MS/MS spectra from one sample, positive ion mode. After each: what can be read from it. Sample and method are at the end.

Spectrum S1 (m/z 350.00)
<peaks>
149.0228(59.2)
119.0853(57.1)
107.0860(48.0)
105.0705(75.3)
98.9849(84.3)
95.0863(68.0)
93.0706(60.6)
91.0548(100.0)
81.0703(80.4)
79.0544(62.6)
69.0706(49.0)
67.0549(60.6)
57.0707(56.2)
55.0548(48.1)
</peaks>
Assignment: Low-mass fragments fit 119.0853 C9H11+, 107.0860 C8H11+, 91.0548 C7H7+, 81.0703 C6H9+, 79.0544 C6H7+. Often a marker: 91.0548 (benzyl or tropylium); isomers are possible. Elutes at 610 s.

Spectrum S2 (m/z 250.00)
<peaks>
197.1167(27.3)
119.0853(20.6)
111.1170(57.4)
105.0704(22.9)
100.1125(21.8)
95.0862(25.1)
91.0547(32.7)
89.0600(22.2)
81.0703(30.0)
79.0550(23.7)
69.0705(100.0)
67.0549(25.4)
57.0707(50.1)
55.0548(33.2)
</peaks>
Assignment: Unknown. Elutes at 610 s.

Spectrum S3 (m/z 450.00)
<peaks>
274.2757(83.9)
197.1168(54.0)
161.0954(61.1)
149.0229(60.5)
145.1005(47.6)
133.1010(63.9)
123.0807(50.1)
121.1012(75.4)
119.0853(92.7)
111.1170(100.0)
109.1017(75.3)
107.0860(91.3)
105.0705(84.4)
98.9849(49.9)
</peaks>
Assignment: Low-mass fragments fit 119.0853 C9H11+, 111.1170 C8H15+, 109.1017 C8H13+, 107.0860 C8H11+. Elutes at 610 s.

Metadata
Species named by the depositors: Water
Preparation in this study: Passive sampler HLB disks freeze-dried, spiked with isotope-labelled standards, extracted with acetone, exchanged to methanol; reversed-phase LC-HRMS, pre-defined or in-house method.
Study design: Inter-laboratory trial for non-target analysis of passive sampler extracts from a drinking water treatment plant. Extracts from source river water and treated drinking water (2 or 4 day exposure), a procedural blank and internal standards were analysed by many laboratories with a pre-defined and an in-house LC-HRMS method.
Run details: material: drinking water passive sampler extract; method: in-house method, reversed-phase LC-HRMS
